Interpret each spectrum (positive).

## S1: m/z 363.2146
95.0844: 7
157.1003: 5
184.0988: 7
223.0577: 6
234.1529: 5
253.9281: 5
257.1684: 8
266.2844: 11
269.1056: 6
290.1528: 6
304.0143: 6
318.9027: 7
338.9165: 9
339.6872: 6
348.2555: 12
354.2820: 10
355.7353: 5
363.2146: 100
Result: Composition C19H32NaO5+; not identified further. Another ion of the same compound would help confirm this. Observed at 5.6 min.

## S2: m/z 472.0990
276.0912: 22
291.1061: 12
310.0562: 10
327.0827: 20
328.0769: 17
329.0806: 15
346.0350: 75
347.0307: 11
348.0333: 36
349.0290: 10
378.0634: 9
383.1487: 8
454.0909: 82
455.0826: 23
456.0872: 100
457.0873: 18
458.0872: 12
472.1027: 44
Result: Mass differences fit H2O to 454.0909. Ranked ion formulas (unconfirmed): C27H17ClF2N3O+ (score 0.39, explains 84%). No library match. Observed at 5.7 min.

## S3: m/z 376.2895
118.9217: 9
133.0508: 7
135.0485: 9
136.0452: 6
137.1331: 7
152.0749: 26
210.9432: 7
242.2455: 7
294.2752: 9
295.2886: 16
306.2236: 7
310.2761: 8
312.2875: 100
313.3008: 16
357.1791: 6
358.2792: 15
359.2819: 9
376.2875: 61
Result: Mass differences fit H2O to 358.2792. Fragments with one fitting formula: 137.1331 C10H17+. Ranked ion formulas (unconfirmed): C20H42NO3S+ (score 0.29, explains 51%). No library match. Observed at 5.7 min.

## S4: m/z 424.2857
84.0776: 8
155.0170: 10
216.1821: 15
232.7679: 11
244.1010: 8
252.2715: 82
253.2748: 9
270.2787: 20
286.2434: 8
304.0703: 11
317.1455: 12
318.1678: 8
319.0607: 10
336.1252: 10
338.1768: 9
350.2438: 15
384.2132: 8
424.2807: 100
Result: Tentative composition C20H43NO6P+. This scan alone may not settle the call. Observed at 5.8 min.

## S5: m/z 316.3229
105.0339: 7
124.1202: 8
149.0605: 21
210.9927: 8
225.0511: 7
240.9315: 8
254.2856: 8 C17H36N+ (C2H6O2 lost)
268.2987: 23 C18H38N+ (CH4O2 lost)
280.2981: 9 C19H38N+ (2 H2O lost)
282.0105: 8
296.2982: 16
298.2685: 14
298.3121: 95 C19H40NO+ (H2O lost)
299.3131: 17
300.3145: 9
301.3195: 10
313.1176: 7
316.3213: 100 precursor
Result: Tentative composition C19H42NO2+. (p = 0.61). Observed at 5.8 min.

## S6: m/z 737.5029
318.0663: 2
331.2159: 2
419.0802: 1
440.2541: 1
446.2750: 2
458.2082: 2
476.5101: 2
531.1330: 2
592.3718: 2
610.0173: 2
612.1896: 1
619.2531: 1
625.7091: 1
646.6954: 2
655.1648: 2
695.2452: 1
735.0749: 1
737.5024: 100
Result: Composition C36H74NaO13+; not identified further. Another ion of the same compound would help confirm this. Observed at 5.4 min.

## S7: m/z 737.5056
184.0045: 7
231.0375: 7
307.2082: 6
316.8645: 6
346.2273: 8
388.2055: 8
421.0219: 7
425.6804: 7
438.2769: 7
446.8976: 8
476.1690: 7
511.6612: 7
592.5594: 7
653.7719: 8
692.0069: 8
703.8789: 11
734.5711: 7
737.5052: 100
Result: Composition C36H74NaO13+; not identified further. Another ion of the same compound would help confirm this. Observed at 5.4 min.

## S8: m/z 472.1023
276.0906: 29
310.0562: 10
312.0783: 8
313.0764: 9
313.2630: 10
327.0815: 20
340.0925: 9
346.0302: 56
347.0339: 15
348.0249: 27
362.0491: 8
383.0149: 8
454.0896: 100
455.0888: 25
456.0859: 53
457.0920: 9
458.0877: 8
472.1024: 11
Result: Mass differences fit H2O to 454.0896. Ranked ion formulas (unconfirmed): C18H22N3O10S+ (score 0.26, explains 83%). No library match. Observed at 5.7 min.

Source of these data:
Organism or sample type: Homo sapiens
Mass spectrometer: impact
Study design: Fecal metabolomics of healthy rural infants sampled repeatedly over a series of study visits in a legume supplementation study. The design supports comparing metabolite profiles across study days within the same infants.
Material: feces
Time: day 0
Extract: ethanol-water (9:1)
Clinical group: healthy
Method: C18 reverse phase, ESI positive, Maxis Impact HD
Title: Malawi Legume Study
Keywords: Stool, metabolomics
